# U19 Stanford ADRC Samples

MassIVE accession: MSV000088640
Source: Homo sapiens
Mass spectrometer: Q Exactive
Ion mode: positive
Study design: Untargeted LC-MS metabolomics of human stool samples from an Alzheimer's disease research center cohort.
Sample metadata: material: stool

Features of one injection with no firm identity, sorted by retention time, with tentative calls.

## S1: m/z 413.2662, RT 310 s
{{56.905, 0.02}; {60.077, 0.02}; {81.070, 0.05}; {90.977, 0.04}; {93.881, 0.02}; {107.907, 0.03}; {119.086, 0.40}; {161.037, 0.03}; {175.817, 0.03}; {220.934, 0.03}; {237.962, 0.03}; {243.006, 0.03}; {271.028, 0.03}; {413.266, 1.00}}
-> Tentatively 7alpha-hydroxy-3-oxo-5beta-cholan-24-oate, CC(CCC(=O)O)C1CCC2C3C(O)CC4CC(=O)CCC4(C)C3CCC12C or a related isomer (C24H38O4, [M+Na]+). A better scan would help confirm this. Estimated probability 0.53.
Possible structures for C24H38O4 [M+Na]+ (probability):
19% 7alpha-hydroxy-3-oxo-5beta-cholan-24-oate, CC(CCC(=O)O)C1CCC2C3C(O)CC4CC(=O)CCC4(C)C3CCC12C
12% CC(CCC(=O)O)C1CCC2C3CC(=O)C4CC(O)CCC4(C)C3CCC12C
10% Apocholic acid, CC(CCC(=O)O)C1CCC2=C3CCC4CC(O)CCC4(C)C3CC(O)C21C
5% 3beta-Hydroxy-11-oxo-5beta-cholan-24-oic Acid, CC(CCC(=O)O)C1CCC2C3CCC4CC(O)CCC4(C)C3C(=O)CC12C
54% something else

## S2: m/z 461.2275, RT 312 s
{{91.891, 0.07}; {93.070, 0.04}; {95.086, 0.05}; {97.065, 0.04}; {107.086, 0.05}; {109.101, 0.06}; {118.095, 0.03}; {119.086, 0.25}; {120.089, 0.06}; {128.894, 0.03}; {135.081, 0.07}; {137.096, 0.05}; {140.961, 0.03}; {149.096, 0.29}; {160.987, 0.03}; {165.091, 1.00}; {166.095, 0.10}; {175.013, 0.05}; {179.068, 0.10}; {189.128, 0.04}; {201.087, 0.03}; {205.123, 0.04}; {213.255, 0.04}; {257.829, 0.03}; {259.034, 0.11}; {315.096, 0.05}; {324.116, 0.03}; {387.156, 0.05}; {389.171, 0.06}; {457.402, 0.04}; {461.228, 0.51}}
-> Likely formula C20H39O8P ([M+Na]+, ion C20H39NaO8P+). Another ion of the same compound would help confirm this. Estimated probability 0.71.

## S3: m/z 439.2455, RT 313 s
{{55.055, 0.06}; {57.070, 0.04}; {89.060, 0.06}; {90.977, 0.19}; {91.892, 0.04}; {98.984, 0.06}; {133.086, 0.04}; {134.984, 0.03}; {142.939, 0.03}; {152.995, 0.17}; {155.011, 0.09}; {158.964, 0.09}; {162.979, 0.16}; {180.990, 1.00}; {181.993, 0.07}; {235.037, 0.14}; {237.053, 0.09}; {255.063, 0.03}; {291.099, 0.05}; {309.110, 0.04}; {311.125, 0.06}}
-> Likely formula C20H39O8P ([M+H]+, ion C20H40O8P+). Estimated probability 0.87.
Possible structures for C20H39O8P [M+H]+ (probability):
13% CCCCOC(=O)C(CC(=O)OCCCCO)P(=O)(OCCCC)OCCCC (in silico)
3% CCCCOC(=O)CC(C(=O)OCCCC)P(=O)(OCCCC)OCCC(C)O (in silico)
84% something else

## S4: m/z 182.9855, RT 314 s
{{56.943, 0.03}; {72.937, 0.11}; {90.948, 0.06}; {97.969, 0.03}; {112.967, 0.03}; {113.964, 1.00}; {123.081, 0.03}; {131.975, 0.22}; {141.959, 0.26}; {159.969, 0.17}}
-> Likely inorganic or metal-containing ion. Estimated probability 0.80.

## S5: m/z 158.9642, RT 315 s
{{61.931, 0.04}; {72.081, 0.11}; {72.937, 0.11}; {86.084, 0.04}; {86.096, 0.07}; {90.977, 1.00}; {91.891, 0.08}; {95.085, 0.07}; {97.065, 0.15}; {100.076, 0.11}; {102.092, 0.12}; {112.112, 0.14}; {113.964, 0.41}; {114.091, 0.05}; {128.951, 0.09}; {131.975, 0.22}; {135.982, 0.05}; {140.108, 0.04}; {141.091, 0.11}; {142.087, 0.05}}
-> Likely inorganic or metal-containing ion. A better scan would help confirm this. Estimated probability 0.78.

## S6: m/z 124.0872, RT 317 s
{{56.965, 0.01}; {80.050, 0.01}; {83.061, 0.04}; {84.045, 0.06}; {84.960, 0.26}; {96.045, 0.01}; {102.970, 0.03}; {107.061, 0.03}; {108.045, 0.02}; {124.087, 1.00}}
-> Mass differences fit NH3 to 107.061. Ion formula probably C6H10N3+. Possibly formed in the source.

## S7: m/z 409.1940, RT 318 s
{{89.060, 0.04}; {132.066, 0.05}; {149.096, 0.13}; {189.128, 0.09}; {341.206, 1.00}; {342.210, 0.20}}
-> Small ions: 149.096 C10H13O+, 132.066 C5H10NO3+. Formula candidates: C24H29N2O2S+ (66% of fragment height); C18H30N2NaO7+ (68% of fragment height). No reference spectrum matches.

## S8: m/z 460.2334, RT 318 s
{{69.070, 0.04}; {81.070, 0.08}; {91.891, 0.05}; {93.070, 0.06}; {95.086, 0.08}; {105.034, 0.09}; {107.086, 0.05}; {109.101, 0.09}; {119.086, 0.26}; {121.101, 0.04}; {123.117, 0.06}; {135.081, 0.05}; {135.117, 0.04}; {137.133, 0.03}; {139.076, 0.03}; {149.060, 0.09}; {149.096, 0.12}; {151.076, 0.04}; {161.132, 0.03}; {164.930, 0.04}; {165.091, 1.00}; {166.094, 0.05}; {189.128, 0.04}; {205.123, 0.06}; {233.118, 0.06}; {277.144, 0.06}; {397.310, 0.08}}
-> Likely formula C25H30O7 ([M+NH4]+, ion C25H34NO7+). Estimated probability 0.77.

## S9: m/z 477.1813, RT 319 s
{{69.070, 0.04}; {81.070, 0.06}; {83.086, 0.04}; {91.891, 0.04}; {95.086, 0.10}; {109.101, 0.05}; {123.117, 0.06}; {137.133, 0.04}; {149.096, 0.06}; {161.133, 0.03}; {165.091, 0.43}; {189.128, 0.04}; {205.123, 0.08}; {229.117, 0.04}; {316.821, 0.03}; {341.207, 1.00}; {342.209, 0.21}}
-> Small ions: 149.096 C10H13O+, 123.117 C9H15+, 109.101 C8H13+, 95.086 C7H11+, 81.070 C6H9+. No confident formula. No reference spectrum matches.

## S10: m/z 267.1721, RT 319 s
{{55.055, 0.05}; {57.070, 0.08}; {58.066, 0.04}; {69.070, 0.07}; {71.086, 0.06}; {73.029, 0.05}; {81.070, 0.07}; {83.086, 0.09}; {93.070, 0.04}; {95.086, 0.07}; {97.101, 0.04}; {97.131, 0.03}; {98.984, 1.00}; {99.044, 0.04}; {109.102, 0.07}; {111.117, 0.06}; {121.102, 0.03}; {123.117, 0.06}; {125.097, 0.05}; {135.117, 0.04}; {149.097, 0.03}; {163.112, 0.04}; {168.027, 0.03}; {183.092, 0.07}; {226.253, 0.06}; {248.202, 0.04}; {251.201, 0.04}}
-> Likely formula C12H27O4P ([M+H]+, ion C12H28O4P+). Likely class: Organic phosphoric acids and derivatives. A better scan would help confirm this. Estimated probability 0.77.
Possible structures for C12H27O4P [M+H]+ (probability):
14% Tributyl phosphate, CCCCOP(=O)(OCCCC)OCCCC
6% 2-ethylhexyl 2-methylpropyl hydrogen phosphate, CCCCC(CC)COP(=O)(O)OCC(C)C
3% butyl 2-ethylhexyl hydrogen phosphate, CCCCOP(=O)(O)OCC(CC)CCCC
77% something else

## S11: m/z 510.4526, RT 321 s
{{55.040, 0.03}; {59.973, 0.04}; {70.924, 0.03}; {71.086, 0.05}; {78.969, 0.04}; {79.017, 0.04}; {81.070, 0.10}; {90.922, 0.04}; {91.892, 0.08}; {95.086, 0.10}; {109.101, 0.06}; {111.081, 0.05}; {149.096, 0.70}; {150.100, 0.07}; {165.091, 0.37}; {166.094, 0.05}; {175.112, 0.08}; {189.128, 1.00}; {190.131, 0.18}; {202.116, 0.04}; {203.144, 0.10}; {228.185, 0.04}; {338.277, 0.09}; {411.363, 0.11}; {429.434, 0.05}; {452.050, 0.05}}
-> Small ions: 149.096 C10H13O+, 111.081 C7H11O+, 109.101 C8H13+, 95.086 C7H11+, 81.070 C6H9+. Formula candidates: C31H60NO4+ (70% of fragment height). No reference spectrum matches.

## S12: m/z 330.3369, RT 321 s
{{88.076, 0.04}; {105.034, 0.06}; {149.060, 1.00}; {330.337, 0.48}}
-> Likely formula C20H40O2 ([M+NH4]+, ion C20H44NO2+).

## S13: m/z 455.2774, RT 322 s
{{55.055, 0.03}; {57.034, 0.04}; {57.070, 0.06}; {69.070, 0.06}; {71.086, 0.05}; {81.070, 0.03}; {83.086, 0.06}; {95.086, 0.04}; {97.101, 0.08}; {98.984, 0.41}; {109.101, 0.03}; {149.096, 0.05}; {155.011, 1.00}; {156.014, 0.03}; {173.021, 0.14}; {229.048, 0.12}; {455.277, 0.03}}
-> A weak lead: LPG O-15:1, C21H43O8P, [M+H]+. Estimated probability 0.50.

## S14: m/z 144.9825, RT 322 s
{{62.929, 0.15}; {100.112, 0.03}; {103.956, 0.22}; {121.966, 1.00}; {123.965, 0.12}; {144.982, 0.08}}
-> Likely inorganic or metal-containing ion. Estimated probability 0.80.

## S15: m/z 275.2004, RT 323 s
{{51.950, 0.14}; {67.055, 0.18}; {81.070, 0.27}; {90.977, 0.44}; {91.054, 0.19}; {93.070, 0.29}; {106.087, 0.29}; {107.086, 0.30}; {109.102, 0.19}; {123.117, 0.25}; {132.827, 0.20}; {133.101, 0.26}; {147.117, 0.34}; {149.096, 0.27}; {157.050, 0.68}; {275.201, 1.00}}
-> Ion formula probably C18H27O2+. Estimated probability 0.79.
Possible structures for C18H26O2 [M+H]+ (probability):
33% Nandrolone, CC12CCC3C4CCC(=O)C=C4CCC3C1CCC2O
67% something else

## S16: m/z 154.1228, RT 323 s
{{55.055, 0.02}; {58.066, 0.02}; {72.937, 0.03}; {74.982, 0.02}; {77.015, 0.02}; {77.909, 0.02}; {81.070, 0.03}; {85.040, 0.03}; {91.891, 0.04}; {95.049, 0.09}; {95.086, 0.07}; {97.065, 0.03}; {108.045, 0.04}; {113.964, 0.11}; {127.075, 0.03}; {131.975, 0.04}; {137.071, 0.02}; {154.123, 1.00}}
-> Mass differences fit C3H9N to 95.049. Ion formula C9H16NO+; adduct and structure open.
